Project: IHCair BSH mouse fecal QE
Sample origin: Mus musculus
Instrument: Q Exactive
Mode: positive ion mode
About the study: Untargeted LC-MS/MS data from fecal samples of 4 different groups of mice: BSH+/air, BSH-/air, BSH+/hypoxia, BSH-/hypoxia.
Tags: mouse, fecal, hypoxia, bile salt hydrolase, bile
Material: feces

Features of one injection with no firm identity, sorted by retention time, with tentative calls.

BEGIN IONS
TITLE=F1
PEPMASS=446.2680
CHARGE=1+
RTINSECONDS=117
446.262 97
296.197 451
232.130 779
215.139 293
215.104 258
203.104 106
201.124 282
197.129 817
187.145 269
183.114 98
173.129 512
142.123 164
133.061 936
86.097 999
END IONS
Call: Low-mass fragments fit 173.129 C8H17N2O2+, 142.123 C8H16NO+, 86.097 C5H12N+. Commonly read as 86.097 (leucine or isoleucine immonium), though other structures fit. No formula scored well. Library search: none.

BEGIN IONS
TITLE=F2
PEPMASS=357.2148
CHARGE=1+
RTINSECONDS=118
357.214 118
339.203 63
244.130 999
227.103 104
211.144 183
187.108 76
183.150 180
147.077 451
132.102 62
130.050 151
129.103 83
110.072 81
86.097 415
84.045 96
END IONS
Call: Tentatively Ile-Pro-Gln, CCC(C)C(N)C(=O)N1CCCC1C(=O)NC(CCC(N)=O)C(=O)O or a related isomer (C16H28N4O5, [M+H]+).
Ranked candidates for C16H28N4O5 [M+H]+: Ile-Pro-Gln, CCC(C)C(N)C(=O)N1CCCC1C(=O)NC(CCC(N)=O)C(=O)O: 12%; Leu-Pro-Gln, CC(C)CC(N)C(=O)N1CCCC1C(=O)NC(CCC(N)=O)C(=O)O: 12%; other: 76%

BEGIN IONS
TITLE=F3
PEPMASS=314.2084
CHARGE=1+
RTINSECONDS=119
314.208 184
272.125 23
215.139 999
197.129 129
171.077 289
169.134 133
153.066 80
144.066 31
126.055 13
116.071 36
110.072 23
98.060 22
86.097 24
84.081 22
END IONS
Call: Tentatively Val-Pro-Val, CC(C)C(N)C(=O)N1CCCC1C(=O)NC(C(=O)O)C(C)C or a related isomer (C15H27N3O4, [M+H]+).
Ranked candidates for C15H27N3O4 [M+H]+: Val-Pro-Val, CC(C)C(N)C(=O)N1CCCC1C(=O)NC(C(=O)O)C(C)C: 69%; other: 31%

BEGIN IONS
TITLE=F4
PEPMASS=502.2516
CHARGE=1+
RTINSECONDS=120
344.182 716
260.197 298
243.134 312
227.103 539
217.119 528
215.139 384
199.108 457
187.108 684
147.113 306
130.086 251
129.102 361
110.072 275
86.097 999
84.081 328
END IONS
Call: Best ion formula, uncertain: C21H36N5O9+. The call may need more than this one scan.

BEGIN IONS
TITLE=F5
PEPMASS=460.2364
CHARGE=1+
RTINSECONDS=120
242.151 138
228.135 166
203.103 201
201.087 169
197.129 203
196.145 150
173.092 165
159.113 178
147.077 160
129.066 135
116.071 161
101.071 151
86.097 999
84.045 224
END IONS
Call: Low-mass fragments fit 159.113 C7H15N2O2+, 86.097 C5H12N+, 84.045 C4H6NO+. Commonly read as 86.097 (leucine or isoleucine immonium), 84.045 (glutamate or glutamine fragment), though other structures fit. No formula scored well. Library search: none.

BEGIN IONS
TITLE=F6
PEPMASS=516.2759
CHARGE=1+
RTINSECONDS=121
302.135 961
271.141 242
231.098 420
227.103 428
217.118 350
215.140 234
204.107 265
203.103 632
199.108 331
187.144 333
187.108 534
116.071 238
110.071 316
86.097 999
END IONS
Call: Low-mass fragments fit 116.071 C5H10NO2+, 110.071 C5H8N3+, 86.097 C5H12N+. Commonly read as 110.071 (histidine immonium), 86.097 (leucine or isoleucine immonium), though other structures fit. No formula scored well. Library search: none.

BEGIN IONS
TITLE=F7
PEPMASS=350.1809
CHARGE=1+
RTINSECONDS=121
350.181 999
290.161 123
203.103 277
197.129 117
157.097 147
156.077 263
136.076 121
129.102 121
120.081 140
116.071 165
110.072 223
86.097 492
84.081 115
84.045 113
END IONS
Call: Mass differences fit C2H4O2 to 290.161. Low-mass fragments fit 156.077 C6H10N3O2+, 110.072 C5H8N3+, 86.097 C5H12N+. Commonly read as 110.072 (histidine immonium), 86.097 (leucine or isoleucine immonium), though other structures fit. No formula scored well. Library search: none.

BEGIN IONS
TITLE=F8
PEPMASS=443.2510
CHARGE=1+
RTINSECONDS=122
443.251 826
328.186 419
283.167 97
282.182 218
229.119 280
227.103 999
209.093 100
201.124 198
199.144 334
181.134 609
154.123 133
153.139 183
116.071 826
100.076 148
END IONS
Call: Ion C20H35N4O7+, likely [M+H]+ of C20H34N4O7; structure open. Likely class: Carboxylic acids and derivatives.

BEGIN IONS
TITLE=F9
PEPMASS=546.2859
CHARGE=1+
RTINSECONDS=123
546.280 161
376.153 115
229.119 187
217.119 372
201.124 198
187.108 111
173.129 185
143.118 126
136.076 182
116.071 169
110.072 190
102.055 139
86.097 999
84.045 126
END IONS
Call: Low-mass fragments fit 173.129 C8H17N2O2+, 110.072 C5H8N3+, 86.097 C5H12N+. Commonly read as 110.072 (histidine immonium), 86.097 (leucine or isoleucine immonium), though other structures fit. Ranked ion formulas (unconfirmed): C25H44N3O8S+ 0.27. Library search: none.

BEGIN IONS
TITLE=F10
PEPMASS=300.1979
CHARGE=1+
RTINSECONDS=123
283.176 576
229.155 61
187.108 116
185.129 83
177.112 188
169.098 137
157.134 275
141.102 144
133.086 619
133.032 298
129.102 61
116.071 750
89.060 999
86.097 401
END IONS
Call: Low-mass fragments fit 116.071 C5H10NO2+, 89.060 C4H9O2+, 86.097 C5H12N+. Commonly read as 89.060 (polyethylene glycol unit), 86.097 (leucine or isoleucine immonium), though other structures fit. No formula scored well. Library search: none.

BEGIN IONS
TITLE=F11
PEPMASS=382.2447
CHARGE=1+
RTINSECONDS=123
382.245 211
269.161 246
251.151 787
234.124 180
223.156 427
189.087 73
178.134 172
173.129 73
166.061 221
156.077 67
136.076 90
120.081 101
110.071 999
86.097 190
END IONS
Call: Tentatively CCC(C)C(N)C(=O)NC(Cc1cnc[nH]1)C(=O)NC(CC(C)C)C(=O)O or a related isomer (C18H31N5O4, [M+H]+). Likely class: Polypeptides.

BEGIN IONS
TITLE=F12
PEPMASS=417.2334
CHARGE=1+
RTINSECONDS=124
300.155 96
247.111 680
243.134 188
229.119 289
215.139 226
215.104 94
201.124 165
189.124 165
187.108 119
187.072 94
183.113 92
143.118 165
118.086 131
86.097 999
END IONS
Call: Ion C18H33N4O7+, likely [M+H]+ of C18H32N4O7; structure open.

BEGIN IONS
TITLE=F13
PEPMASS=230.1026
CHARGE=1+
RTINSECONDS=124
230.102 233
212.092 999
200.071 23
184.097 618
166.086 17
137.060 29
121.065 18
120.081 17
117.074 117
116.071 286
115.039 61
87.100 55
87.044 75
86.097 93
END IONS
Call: Mass differences fit H2O to 212.092, CH2O2 to 184.097. [M+H]+ of C10H15NO5, probably 1-(4-carboxybutanoyl)pyrrolidine-2-carboxylic acid, O=C(O)CCCC(=O)N1CCCC1C(=O)O. Likely class: Carboxylic acids and derivatives.
Ranked candidates for C10H15NO5 [M+H]+: 1-(4-carboxybutanoyl)pyrrolidine-2-carboxylic acid, O=C(O)CCCC(=O)N1CCCC1C(=O)O: 71%; 1-[(3R)-3-carboxybutanoyl]pyrrolidine-2-carboxylic acid, CC(CC(=O)N1CCCC1C(=O)O)C(=O)O: 3%; other: 26%

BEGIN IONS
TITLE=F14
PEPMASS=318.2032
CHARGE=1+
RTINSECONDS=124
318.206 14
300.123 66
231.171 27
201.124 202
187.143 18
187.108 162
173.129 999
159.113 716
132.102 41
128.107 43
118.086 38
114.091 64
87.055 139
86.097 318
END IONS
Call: Tentatively Ser-Val-Leu, CC(C)CC(NC(=O)C(NC(=O)C(N)CO)C(C)C)C(=O)O or a related isomer (C14H27N3O5, [M+H]+). Likely class: Carboxylic acids and derivatives.
Ranked candidates for C14H27N3O5 [M+H]+: Ser-Val-Ile, CCC(C)C(NC(=O)C(NC(=O)C(N)CO)C(C)C)C(=O)O: 20%; Ser-Val-Leu, CC(C)CC(NC(=O)C(NC(=O)C(N)CO)C(C)C)C(=O)O: 15%; Ser-Leu-Val, CC(C)CC(NC(=O)C(N)CO)C(=O)NC(C(=O)O)C(C)C: 7%; other: 58%

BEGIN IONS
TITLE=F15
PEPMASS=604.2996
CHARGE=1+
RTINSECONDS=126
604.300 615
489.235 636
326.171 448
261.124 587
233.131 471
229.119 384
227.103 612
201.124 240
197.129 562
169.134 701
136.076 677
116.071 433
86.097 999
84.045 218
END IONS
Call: [M+H]+ of C29H41N5O9; probably beta-casochemotide-1, CC(C)C(NC(=O)C1CCCN1C(=O)C(N)Cc1ccc(O)cc1)C(=O)NC(CCC(=O)O)C(=O)N1CCCC1C(=O)O or a near isomer. Likely class: Polypeptides.
Ranked candidates for C29H41N5O9 [M+H]+: beta-casochemotide-1, CC(C)C(NC(=O)C1CCCN1C(=O)C(N)Cc1ccc(O)cc1)C(=O)NC(CCC(=O)O)C(=O)N1CCCC1C(=O)O: 74%; other: 26%

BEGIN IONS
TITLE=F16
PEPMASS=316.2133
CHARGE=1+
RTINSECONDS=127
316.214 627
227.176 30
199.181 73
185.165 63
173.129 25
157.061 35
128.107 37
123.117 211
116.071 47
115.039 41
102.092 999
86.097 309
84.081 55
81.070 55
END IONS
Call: Ion C16H30NO5+, likely [M+H]+ of C16H29NO5; structure open. This scan alone may not settle the call.
Ranked candidates for C16H29NO5 [M+H]+: COC(=O)CCC(=O)OCCN1C(C)(C)CC(O)CC1(C)C: 9%; CC1(C)CC(OC(=O)CCCC(=O)O)CC(C)(C)N1CCO (in silico): 3%; other: 88%

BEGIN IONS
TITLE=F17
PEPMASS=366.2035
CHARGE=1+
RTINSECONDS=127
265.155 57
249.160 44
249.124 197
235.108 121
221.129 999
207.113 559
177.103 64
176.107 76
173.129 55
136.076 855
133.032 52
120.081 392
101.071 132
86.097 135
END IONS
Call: Tentatively Ala-Tyr-Ile, CCC(C)C(NC(=O)C(Cc1ccc(O)cc1)NC(=O)C(C)N)C(=O)O or a related isomer (C18H27N3O5, [M+H]+).

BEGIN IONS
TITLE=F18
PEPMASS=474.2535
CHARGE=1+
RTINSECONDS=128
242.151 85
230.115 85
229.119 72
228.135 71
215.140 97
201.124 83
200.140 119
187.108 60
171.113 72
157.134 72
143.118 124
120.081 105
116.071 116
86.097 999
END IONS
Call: Low-mass fragments fit 143.118 C7H15N2O+, 116.071 C5H10NO2+, 86.097 C5H12N+. Commonly read as 86.097 (leucine or isoleucine immonium), though other structures fit. No formula scored well. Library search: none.

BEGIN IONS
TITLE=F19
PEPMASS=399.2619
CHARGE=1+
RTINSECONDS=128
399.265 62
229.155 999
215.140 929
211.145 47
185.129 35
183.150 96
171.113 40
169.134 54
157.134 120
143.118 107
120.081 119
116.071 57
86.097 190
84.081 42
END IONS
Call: Tentatively CCC(C)C(NC(=O)C1CCCN1C(=O)C(NC(=O)C(C)N)C(C)C)C(=O)O or a related isomer (C19H34N4O5, [M+H]+).
Ranked candidates for C19H34N4O5 [M+H]+: CCC(C)C(NC(=O)C1CCCN1C(=O)C(NC(=O)C(C)N)C(C)C)C(=O)O: 18%; other: 82%

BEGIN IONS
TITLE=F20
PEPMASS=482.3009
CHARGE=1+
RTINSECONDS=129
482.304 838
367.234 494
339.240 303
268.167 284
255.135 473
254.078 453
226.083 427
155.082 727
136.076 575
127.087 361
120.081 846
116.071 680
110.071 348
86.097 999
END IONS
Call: Low-mass fragments fit 155.082 C7H11N2O2+, 120.081 C8H10N+, 86.097 C5H12N+. Commonly read as 120.081 (phenylalanine immonium), 86.097 (leucine or isoleucine immonium), though other structures fit. No formula scored well. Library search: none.

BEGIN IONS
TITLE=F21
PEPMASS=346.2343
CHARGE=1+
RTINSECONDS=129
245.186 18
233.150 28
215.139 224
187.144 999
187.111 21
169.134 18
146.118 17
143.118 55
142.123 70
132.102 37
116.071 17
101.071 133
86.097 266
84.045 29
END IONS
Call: Tentatively Thr-Leu-Ile, CCC(C)C(NC(=O)C(CC(C)C)NC(=O)C(N)C(C)O)C(=O)O or a related isomer (C16H31N3O5, [M+H]+). Likely class: Polypeptides.
Ranked candidates for C16H31N3O5 [M+H]+: Thr-Ile-Ile, CCC(C)C(NC(=O)C(NC(=O)C(N)C(C)O)C(C)CC)C(=O)O: 13%; Thr-Ile-Leu, CCC(C)C(NC(=O)C(N)C(C)O)C(=O)NC(CC(C)C)C(=O)O: 7%; Thr-Leu-Ile, CCC(C)C(NC(=O)C(CC(C)C)NC(=O)C(N)C(C)O)C(=O)O: 5%; other: 75%

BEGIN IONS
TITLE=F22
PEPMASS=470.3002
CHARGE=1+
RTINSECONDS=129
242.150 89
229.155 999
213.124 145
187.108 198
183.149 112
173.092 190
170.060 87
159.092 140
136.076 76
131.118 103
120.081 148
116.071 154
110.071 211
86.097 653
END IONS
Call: Ion C22H40N5O6+, likely [M+H]+ of C22H39N5O6; structure open.

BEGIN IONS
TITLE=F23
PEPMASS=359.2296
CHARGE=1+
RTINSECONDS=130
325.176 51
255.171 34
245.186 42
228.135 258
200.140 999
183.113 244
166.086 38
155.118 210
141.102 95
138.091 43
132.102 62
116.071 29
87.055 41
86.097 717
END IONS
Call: Tentatively Asn-Leu-Ile, CCC(C)C(NC(=O)C(CC(C)C)NC(=O)C(N)CC(N)=O)C(=O)O or a related isomer (C16H30N4O5, [M+H]+). Likely class: Polypeptides.

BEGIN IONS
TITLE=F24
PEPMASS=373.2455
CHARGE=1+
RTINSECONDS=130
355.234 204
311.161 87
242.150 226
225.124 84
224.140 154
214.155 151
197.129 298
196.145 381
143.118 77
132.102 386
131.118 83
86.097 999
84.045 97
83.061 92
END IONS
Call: Mass differences fit H2O to 355.234. Tentatively Gln-Leu-Ile, CCC(C)C(NC(=O)C(CC(C)C)NC(=O)C(N)CCC(N)=O)C(=O)O or a related isomer (C17H32N4O5, [M+H]+). Likely class: Carboxylic acids and derivatives.

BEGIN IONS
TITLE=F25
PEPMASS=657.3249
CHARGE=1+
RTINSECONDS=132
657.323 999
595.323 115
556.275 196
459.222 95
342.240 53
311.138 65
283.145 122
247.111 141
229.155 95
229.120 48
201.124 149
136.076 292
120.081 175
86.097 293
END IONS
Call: Ion C30H46N6NaO9+, likely [M+Na]+ of C30H46N6O9; structure open. This ion alone may not settle the call.

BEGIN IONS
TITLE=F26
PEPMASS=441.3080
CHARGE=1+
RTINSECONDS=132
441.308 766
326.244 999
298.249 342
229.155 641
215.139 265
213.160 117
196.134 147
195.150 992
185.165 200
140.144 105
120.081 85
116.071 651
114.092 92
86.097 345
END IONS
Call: Ion C22H41N4O5+, likely [M+H]+ of C22H40N4O5; structure open.

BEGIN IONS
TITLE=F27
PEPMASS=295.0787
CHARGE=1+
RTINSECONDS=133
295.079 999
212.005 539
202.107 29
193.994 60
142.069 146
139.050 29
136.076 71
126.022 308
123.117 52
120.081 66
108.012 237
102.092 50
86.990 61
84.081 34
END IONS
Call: Ion C10H19N2O4S2+, likely [M+H]+ of C10H18N2O4S2; structure open.
Ranked candidates for C10H18N2O4S2 [M+H]+: CCC(C)C1=NC(C(=O)NCCS(=O)(=O)O)CS1: 50%; other: 50%

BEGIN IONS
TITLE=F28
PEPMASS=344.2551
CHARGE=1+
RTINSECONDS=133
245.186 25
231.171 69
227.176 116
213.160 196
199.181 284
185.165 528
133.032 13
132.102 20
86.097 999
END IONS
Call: Tentatively Val-Leu-Ile, CCC(C)C(NC(=O)C(CC(C)C)NC(=O)C(N)C(C)C)C(=O)O or a related isomer (C17H33N3O4, [M+H]+). Likely class: Polypeptides.

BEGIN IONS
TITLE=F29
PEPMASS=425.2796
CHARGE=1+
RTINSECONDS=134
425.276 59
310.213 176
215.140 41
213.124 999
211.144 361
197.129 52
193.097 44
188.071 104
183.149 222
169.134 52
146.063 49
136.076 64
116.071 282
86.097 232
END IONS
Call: Low-mass fragments fit 136.076 C8H10NO+, 116.071 C5H10NO2+, 86.097 C5H12N+. Commonly read as 86.097 (leucine or isoleucine immonium), though other structures fit. Ranked ion formulas (unconfirmed): C26H37N2O3+ 0.15. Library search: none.
